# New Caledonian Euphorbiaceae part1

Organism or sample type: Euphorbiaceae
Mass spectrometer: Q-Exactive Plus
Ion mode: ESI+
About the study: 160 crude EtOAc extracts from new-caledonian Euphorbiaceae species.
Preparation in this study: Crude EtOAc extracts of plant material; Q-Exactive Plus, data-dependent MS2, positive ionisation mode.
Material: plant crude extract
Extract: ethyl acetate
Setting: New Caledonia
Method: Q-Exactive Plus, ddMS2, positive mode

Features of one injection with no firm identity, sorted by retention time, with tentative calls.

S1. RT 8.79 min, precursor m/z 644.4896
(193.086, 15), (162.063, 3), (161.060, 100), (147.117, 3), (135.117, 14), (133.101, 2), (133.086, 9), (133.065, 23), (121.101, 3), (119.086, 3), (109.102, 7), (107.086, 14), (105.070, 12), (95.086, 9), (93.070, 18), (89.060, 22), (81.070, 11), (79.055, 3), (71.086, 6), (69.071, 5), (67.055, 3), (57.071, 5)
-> By mass alone: 109.102 C8H13+, 107.086 C8H11+, 105.070 C8H9+, 95.086 C7H11+, 93.070 C7H9+, 89.060 C4H9O2+, 81.070 C6H9+, 71.086 C5H11+, 69.071 C5H9+.

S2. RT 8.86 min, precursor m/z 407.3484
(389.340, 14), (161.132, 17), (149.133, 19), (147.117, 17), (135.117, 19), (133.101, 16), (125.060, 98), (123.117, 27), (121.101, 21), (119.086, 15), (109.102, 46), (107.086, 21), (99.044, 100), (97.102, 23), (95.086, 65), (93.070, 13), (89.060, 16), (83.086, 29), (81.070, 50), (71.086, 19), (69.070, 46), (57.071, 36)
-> By mass alone: 161.132 C12H17+, 149.133 C11H17+, 147.117 C11H15+, 125.060 C7H9O2+, 123.117 C9H15+, 119.086 C9H11+, 109.102 C8H13+, 107.086 C8H11+, 99.044 C5H7O2+, 97.102 C7H13+, 95.086 C7H11+, 93.070 C7H9+, 89.060 C4H9O2+, 83.086 C6H11+, 81.070 C6H9+, 71.086 C5H11+, 69.070 C5H9+, 57.071 C4H9+.

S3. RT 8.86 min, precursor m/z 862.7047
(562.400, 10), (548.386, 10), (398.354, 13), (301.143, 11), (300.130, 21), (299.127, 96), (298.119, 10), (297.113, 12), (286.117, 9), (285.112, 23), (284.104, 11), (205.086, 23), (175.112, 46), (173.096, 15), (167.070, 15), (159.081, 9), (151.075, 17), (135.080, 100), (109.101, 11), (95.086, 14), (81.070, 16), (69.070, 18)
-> By mass alone: 109.101 C8H13+, 95.086 C7H11+, 81.070 C6H9+, 69.070 C5H9+.

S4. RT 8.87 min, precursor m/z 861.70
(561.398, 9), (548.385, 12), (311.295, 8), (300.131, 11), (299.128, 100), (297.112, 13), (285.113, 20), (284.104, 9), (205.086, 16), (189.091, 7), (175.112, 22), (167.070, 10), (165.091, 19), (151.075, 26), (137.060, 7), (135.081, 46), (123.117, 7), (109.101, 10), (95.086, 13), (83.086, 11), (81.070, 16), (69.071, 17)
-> By mass alone: 135.081 C9H11O+, 123.117 C9H15+, 109.101 C8H13+, 95.086 C7H11+, 83.086 C6H11+, 81.070 C6H9+, 69.071 C5H9+.

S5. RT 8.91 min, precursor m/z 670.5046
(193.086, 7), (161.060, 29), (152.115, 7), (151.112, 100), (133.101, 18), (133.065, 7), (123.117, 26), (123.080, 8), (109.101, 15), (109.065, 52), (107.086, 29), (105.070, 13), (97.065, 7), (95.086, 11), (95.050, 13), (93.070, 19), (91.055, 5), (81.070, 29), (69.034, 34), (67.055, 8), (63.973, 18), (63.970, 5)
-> By mass alone: 123.117 C9H15+, 123.080 C8H11O+, 109.101 C8H13+, 109.065 C7H9O+, 107.086 C8H11+, 105.070 C8H9+, 97.065 C6H9O+, 95.086 C7H11+, 95.050 C6H7O+, 93.070 C7H9+, 91.055 C7H7+, 81.070 C6H9+, 69.034 C4H5O+, 67.055 C5H7+.

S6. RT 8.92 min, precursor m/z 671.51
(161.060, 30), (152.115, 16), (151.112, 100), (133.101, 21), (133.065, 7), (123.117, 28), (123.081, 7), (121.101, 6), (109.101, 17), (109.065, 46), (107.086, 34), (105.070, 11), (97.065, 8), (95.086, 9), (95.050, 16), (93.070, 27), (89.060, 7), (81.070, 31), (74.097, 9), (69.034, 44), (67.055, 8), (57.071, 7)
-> By mass alone: 151.112 C10H15O+, 123.117 C9H15+, 123.081 C8H11O+, 109.101 C8H13+, 109.065 C7H9O+, 107.086 C8H11+, 105.070 C8H9+, 97.065 C6H9O+, 95.086 C7H11+, 95.050 C6H7O+, 93.070 C7H9+, 89.060 C4H9O2+, 81.070 C6H9+, 74.097 C4H12N+, 69.034 C4H5O+, 67.055 C5H7+, 57.071 C4H9+.

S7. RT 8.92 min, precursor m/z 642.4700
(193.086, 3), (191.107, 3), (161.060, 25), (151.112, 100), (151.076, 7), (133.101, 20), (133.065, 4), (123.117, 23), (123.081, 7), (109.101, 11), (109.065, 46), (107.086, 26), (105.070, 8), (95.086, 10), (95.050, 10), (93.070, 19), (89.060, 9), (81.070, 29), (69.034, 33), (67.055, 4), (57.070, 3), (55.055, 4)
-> By mass alone: 151.112 C10H15O+, 123.117 C9H15+, 123.081 C8H11O+, 109.101 C8H13+, 109.065 C7H9O+, 107.086 C8H11+, 105.070 C8H9+, 95.086 C7H11+, 95.050 C6H7O+, 93.070 C7H9+, 89.060 C4H9O2+, 81.070 C6H9+, 69.034 C4H5O+.

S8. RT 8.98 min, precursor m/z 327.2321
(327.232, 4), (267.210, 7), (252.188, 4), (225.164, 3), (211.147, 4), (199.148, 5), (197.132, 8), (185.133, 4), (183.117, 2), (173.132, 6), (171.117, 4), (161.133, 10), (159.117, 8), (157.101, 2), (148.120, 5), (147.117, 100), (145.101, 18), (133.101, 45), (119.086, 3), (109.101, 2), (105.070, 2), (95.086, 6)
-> By mass alone: 173.132 C13H17+, 161.133 C12H17+, 159.117 C12H15+, 147.117 C11H15+, 145.101 C11H13+, 95.086 C7H11+.

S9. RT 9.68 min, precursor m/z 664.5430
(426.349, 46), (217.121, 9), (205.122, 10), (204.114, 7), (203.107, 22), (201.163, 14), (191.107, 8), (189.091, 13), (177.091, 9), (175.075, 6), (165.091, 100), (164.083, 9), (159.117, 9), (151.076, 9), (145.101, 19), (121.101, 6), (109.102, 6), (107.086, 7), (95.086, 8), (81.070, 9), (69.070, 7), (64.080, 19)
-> By mass alone: 159.117 C12H15+, 145.101 C11H13+, 109.102 C8H13+, 107.086 C8H11+, 95.086 C7H11+, 81.070 C6H9+, 69.070 C5H9+.

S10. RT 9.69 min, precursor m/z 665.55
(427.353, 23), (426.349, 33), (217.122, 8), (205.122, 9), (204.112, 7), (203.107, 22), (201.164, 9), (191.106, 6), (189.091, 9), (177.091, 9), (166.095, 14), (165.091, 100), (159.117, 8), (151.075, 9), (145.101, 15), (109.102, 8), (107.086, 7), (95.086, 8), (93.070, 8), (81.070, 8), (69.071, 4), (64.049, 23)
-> By mass alone: 159.117 C12H15+, 145.101 C11H13+, 109.102 C8H13+, 107.086 C8H11+, 95.086 C7H11+, 93.070 C7H9+, 81.070 C6H9+.

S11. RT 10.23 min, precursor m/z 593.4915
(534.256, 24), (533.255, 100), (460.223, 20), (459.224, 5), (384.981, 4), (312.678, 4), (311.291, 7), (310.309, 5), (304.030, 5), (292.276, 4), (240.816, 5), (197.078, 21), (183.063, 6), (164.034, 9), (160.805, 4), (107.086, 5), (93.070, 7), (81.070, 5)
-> By mass alone: 107.086 C8H11+, 93.070 C7H9+, 81.070 C6H9+.
